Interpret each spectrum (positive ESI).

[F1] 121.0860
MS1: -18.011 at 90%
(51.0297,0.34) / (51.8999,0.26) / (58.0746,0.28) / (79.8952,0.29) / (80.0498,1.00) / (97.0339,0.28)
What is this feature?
Best ion formula, uncertain: C5H13O3+. Some main peaks are unassigned, so the spectrum may be mixed. Eluted at 21.0 min. CE 35.

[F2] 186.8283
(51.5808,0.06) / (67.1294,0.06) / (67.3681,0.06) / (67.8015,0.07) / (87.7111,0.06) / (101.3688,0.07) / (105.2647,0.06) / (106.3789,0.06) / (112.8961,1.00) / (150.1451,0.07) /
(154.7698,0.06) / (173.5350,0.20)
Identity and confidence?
Likely inorganic or metal-containing ion. A better scan would help confirm this. Confidence 0.78. Eluted at 21.0 min. CE 35.

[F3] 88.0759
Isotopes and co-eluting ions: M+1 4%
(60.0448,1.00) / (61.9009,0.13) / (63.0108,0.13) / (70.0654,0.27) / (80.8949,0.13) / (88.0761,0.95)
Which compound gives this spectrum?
Likely formula C4H9NO ([M+H]+, ion C4H10NO+). Confidence 0.83. Eluted at 21.0 min. CE 35.
Annotated peaks: 88.0761 C4H10NO+ (precursor); 70.0654 C4H8N+ (loss of H2O); 60.0448 C2H6NO+ (loss of C2H4)
Structure candidates for C4H9NO [M+H]+, most likely first: N-ethylacetamide, CCNC(C)=O (0.30); Butyramide, CCCC(N)=O (0.13); [(2S,3S)-3-methylaziridin-2-yl]methanol, CC1NC1CO (in silico) (0.03); not listed (0.54)

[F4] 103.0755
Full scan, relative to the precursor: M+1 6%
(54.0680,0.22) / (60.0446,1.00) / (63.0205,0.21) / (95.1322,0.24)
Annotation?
Likely formula C5H10O2 ([M+H]+, ion C5H11O2+). Some main peaks are unassigned, so the spectrum may be mixed. Eluted at 21.0 min. CE 35.

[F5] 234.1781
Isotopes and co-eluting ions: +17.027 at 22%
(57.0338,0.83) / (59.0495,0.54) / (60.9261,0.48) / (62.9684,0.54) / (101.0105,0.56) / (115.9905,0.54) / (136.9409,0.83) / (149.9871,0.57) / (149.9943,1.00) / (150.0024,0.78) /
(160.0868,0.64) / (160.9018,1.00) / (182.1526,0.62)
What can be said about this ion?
Best ion formula, uncertain: C12H25O4+. The selected precursor is its M+1 isotope peak. Eluted at 21.1 min. CE 35.

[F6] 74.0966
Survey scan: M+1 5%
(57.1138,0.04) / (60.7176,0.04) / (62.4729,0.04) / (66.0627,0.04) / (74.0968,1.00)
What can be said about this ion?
Best ion formula, uncertain: C4H12N+. A better scan would help confirm this. Eluted at 21.1 min. CE 35.

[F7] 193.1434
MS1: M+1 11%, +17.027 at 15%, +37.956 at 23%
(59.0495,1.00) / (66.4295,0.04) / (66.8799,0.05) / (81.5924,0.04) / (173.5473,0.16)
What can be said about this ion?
Likely formula C9H20O4 ([M+H]+, ion C9H21O4+). Class: Organooxygen compounds. A better scan would help confirm this. Confidence 0.91. Eluted at 21.1 min. CE 35.
Annotated peaks: 59.0495 C3H7O+
Structure candidates for C9H20O4 [M+H]+, most likely first: 2-[2-(2-hydroxypropoxy)propoxy]propan-1-ol, CC(O)COC(C)COC(C)CO (0.13); 3-[3-(3-hydroxypropoxy)propoxy]propan-1-ol, OCCCOCCCOCCCO (0.09); 1-[2-(2-hydroxypropoxy)propoxy]propan-2-ol, CC(O)COCC(C)OCC(C)O (0.03); not listed (0.75)

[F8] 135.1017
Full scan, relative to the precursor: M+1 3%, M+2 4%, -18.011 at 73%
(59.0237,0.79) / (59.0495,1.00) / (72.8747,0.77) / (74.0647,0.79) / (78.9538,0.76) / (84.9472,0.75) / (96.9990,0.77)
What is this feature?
Likely formula C6H14O3 ([M+H]+, ion C6H15O3+). Some main peaks are unassigned, so the spectrum may be mixed. Eluted at 21.1 min. CE 35.

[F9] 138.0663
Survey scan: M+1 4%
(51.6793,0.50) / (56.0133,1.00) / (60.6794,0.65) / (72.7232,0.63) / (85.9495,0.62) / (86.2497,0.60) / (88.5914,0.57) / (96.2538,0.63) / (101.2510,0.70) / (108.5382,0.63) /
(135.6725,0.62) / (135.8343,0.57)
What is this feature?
Ion formula C6H8N3O+; adduct and structure open. Some main peaks are unassigned, so the spectrum may be mixed. Eluted at 21.1 min. CE 35.

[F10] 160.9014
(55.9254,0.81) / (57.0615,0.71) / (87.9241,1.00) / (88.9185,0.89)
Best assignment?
Likely inorganic or metal-containing ion. Confidence 0.65. Eluted at 21.1 min. CE 35.

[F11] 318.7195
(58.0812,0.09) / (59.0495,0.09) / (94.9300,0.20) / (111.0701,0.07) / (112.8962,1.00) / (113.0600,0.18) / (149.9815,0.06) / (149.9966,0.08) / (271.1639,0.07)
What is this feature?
Likely inorganic or metal-containing ion. Confidence 0.80. The spectrum may be mixed. Eluted at 21.1 min. CE 35.

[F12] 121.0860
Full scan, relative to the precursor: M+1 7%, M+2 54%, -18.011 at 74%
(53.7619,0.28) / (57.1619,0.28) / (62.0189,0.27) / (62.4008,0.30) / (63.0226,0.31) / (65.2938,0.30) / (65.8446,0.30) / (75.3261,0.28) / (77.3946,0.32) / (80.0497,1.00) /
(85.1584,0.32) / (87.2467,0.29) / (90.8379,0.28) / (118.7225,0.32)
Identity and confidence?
Best ion formula, uncertain: C5H13O3+. Some main peaks are unassigned, so the spectrum may be mixed. Eluted at 21.1 min. CE 35.

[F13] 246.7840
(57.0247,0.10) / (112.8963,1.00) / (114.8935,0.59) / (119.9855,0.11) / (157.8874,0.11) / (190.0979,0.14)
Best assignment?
Likely inorganic or metal-containing ion. A better scan would help confirm this. Confidence 0.78. Eluted at 21.1 min. CE 35.

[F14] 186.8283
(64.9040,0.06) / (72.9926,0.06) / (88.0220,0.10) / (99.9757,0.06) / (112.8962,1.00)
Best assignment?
Likely inorganic or metal-containing ion. A better scan would help confirm this. Confidence 0.78. Eluted at 21.1 min. CE 35.

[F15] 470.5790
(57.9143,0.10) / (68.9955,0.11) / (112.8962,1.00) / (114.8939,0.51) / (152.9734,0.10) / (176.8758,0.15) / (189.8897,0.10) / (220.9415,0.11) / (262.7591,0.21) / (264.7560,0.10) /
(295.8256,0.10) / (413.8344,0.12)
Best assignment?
Likely inorganic or metal-containing ion. Confidence 0.80. Eluted at 21.1 min. CE 35.

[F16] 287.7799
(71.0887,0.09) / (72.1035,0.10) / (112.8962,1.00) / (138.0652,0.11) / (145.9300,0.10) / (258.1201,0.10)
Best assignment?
Likely inorganic or metal-containing ion. A better scan would help confirm this. Confidence 0.78. Eluted at 21.1 min. CE 35.

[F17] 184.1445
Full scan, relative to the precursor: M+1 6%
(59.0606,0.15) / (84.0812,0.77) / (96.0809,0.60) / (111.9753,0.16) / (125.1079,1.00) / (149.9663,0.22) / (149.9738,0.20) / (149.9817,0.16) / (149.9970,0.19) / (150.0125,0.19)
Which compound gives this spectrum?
Best ion formula, uncertain: C9H18N3O+. Confidence 0.82. Eluted at 21.1 min. CE 35.
Annotated peaks: 125.1079 C7H13N2+ (loss of C2H5NO); 96.0809 C6H10N+ (loss of C3H8N2O); 84.0812 C5H10N+; 59.0606 C2H7N2+

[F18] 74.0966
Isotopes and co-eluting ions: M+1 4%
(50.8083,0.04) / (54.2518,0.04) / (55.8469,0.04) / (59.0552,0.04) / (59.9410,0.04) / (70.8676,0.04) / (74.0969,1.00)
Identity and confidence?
Best ion formula, uncertain: C4H12N+. A better scan would help confirm this. Eluted at 21.2 min. CE 35.

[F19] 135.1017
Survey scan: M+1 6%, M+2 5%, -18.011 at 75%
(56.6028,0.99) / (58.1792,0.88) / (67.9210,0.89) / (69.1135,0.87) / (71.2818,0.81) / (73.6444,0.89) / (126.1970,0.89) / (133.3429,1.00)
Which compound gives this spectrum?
Best ion formula, uncertain: C6H15O3+. A better scan would help confirm this. Some main peaks are unassigned, so the spectrum may be mixed. Eluted at 21.2 min. CE 35.

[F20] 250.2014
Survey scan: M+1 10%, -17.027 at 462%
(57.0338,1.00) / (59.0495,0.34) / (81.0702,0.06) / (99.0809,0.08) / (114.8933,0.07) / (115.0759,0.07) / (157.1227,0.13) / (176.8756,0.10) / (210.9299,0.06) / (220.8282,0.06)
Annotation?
Best ion formula, uncertain: C12H28NO4+. Confidence 0.67. Eluted at 21.2 min. CE 35.
Annotated peaks: 157.1227 C9H17O2+ (loss of C3H11NO2); 115.0759 C6H11O2+; 99.0809 C6H11O+; 81.0702 C6H9+; 59.0495 C3H7O+; 57.0338 C3H5O+
Structure candidates for C12H24O4 [M+NH4]+, most likely first: C=CCOCC(C)OCC(C)OCC(C)O (0.31); 2-[2-(2-prop-2-enoxypropoxy)propoxy]propan-1-ol, C=CCOC(C)COC(C)COC(C)CO (0.05); not listed (0.64)

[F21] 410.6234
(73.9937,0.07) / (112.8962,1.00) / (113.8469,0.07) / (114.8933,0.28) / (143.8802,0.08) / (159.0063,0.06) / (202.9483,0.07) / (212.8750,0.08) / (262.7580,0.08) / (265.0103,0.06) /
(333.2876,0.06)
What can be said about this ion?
Likely inorganic or metal-containing ion. A better scan would help confirm this. Confidence 0.78. Eluted at 21.2 min. CE 35.

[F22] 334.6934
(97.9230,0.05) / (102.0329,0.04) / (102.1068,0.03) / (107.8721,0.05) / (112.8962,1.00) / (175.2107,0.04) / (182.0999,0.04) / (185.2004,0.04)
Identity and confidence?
Likely inorganic or metal-containing ion. A better scan would help confirm this. Confidence 0.78. Eluted at 21.2 min. CE 35.

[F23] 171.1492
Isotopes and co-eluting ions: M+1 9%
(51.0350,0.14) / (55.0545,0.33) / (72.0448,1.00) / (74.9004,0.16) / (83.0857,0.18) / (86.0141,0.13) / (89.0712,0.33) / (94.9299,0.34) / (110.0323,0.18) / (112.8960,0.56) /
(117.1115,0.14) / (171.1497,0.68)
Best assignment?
Likely formula C9H18N2O ([M+H]+, ion C9H19N2O+). A better scan would help confirm this. Confidence 0.90. Eluted at 21.2 min. CE 35.
Annotated peaks: 171.1497 C9H19N2O+ (precursor); 89.0712 C3H9N2O+ (loss of C6H10); 83.0857 C6H11+ (loss of C3H8N2O); 72.0448 C3H6NO+ (loss of C6H13N); 55.0545 C4H7+
Structure candidates for C9H18N2O [M+H]+, most likely first: 3-Cyclohexyl-1,1-dimethylurea, CN(C)C(=O)NC1CCCCC1 (0.37); N,N,4,4,6-pentamethyl-5,6-dihydro-1,3-oxazin-2-amine, CC1CC(C)(C)N=C(N(C)C)O1 (0.06); not listed (0.57)

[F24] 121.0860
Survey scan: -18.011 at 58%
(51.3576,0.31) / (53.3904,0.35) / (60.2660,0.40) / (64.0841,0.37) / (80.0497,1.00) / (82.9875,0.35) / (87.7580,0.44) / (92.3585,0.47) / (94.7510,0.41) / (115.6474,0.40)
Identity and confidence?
Best ion formula, uncertain: C5H13O3+. Some main peaks are unassigned, so the spectrum may be mixed. Eluted at 21.2 min. CE 35.

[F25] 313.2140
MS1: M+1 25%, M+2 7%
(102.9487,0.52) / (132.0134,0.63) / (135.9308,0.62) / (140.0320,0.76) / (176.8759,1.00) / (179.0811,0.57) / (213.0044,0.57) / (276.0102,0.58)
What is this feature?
Ion formula C16H34KO3+; adduct and structure open. This ion alone may not settle the call. Some main peaks are unassigned, so the spectrum may be mixed. Eluted at 21.2 min. CE 35.

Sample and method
Species: Vibrio cholerae
MS platform: Thermo Fusion Orbitrap
Sample: strain: N16961 background; material: bacterial cells; method: hilic pos
Title: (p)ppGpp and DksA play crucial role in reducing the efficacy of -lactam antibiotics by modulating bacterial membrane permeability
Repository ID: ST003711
